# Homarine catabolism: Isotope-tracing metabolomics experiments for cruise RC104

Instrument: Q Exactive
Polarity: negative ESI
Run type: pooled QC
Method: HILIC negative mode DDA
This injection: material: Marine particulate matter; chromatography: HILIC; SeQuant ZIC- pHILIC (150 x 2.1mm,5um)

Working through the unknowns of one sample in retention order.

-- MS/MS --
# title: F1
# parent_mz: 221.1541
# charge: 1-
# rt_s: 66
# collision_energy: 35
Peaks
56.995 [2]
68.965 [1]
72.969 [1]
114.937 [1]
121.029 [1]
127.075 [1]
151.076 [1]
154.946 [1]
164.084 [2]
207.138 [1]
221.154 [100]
Best ion formula, uncertain: C14H21O2-. A better scan would help confirm this.

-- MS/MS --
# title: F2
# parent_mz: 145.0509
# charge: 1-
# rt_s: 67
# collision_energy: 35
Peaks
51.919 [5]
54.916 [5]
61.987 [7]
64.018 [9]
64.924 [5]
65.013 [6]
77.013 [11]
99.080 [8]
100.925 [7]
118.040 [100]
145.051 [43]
Best ion formula, uncertain: C6H9O4-. A better scan would help confirm this. Much of the strong signal is not assigned to this ion.

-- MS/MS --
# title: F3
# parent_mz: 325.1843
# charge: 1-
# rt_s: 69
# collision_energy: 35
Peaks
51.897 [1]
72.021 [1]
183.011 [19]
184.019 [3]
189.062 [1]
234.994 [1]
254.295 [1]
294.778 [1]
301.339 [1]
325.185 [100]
[M-H]- of C18H30O3S; a weak lead is Dodecylbenzenesulfonic acid, CCCCCCCCCCCCc1ccc(S(=O)(=O)O)cc1 or something close to it.

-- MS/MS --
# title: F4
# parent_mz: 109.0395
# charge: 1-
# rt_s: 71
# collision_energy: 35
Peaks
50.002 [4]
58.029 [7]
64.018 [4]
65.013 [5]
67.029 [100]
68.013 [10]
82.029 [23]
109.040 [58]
Precursor loses HCN to 82.029, C2H2O to 67.029. No formula scored well. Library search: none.

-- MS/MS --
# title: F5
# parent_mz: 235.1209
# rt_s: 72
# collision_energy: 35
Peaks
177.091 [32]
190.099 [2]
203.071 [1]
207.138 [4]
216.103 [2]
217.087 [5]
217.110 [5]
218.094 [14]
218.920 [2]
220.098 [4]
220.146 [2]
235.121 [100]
Precursor loses NH3 to 218.094, H2O to 217.110. Tentative formulas, best first: C11H15N4O2- 0.77. The first would be C11H16N4O2 as [M-H]-. Assuming C11H15N4O2-: peaks explained: 218.094 C11H12N3O2-, 217.110 C11H13N4O-, 190.099 C10H12N3O-. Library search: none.

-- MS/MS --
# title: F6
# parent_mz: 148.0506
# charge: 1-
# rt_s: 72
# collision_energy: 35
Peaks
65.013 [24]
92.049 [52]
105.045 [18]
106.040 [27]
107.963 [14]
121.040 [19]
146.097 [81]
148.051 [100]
Precursor loses HCN to 121.040, C2H2O to 106.040, HNCO to 105.045. No formula scored well. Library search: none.

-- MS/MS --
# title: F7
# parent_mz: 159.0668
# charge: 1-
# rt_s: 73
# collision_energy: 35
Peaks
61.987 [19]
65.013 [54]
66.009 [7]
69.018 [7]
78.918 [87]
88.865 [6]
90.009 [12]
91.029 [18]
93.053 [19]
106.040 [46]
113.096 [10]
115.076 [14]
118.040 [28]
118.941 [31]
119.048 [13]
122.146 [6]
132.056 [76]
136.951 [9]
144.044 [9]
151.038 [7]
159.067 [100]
Best ion formula, uncertain: C8H7N4-. A better scan would help confirm this.

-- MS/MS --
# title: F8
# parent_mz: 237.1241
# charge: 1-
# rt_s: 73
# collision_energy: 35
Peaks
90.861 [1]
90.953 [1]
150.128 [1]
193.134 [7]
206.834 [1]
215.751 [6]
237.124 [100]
Composition C12H17N2O3-; not identified further. A better scan would help confirm this.

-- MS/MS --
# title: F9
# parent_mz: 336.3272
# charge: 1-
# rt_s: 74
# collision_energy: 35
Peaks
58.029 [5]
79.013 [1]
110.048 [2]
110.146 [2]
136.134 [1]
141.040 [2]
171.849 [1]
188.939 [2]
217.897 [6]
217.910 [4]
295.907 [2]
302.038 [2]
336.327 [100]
Best ion formula, uncertain: C22H42NO-. A better scan would help confirm this.

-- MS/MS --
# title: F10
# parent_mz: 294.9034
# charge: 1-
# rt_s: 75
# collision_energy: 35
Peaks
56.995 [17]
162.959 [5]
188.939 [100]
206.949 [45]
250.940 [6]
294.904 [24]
Likely inorganic or metal-containing ion. Confidence 0.80.

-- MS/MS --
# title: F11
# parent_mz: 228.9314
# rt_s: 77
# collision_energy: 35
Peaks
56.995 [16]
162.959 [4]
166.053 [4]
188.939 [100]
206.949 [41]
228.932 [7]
Likely inorganic or metal-containing ion. Confidence 0.80.

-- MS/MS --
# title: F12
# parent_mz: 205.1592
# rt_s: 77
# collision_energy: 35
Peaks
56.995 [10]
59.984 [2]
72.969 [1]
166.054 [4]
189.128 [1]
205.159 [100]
Best ion formula, uncertain: C14H21O-. May be an in-source fragment.

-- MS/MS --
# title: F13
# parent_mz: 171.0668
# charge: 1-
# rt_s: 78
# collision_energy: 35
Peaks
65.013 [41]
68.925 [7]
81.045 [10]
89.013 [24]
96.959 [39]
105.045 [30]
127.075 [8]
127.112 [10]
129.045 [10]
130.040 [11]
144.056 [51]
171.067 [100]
Composition C9H7N4-; not identified further. May be an in-source fragment.

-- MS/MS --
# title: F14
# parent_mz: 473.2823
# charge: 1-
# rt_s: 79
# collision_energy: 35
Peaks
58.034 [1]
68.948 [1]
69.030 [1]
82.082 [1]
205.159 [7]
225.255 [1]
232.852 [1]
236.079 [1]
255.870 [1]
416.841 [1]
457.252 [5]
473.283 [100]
C28H42O4P-; most likely C28H43O4P as [M-H]-. No structure assigned. A better scan would help confirm this. Confidence 0.92.
Peaks:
- 473.283 = C28H42O4P- (precursor)
- 457.252 = C27H38O4P- (loss of CH4)
- 205.159 = C14H21O-
Chance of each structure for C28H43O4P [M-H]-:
- 0.39 bis(2,4-ditert-butylphenyl) hydrogen phosphate, CC(C)(C)c1ccc(OP(=O)(O)Oc2ccc(C(C)(C)C)cc2C(C)(C)C)c(C(C)(C)C)c1
- 0.10 bis(3,5-ditert-butyl-4-hydroxyphenyl)phosphinic acid, CC(C)(C)c1cc(P(=O)(O)c2cc(C(C)(C)C)c(O)c(C(C)(C)C)c2)cc(C(C)(C)C)c1O
- 0.04 bis(3,5-ditert-butylphenyl) hydrogen phosphate, CC(C)(C)c1cc(OP(=O)(O)Oc2cc(C(C)(C)C)cc(C(C)(C)C)c2)cc(C(C)(C)C)c1
- 0.47 none of these

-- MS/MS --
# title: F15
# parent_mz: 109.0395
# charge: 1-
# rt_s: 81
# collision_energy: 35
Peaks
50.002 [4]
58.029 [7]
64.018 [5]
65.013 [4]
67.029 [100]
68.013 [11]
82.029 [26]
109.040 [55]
Precursor loses HCN to 82.029, C2H2O to 67.029. No formula scored well. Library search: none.

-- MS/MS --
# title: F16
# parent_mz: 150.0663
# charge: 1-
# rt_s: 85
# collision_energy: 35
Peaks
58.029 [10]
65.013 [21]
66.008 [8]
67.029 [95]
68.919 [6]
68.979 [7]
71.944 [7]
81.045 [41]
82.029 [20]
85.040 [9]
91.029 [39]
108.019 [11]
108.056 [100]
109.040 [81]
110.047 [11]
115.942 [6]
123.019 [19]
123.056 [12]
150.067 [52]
Precursor loses HCN to 123.056, C2H2O to 108.056, C3H6 to 108.019. No formula scored well. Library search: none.
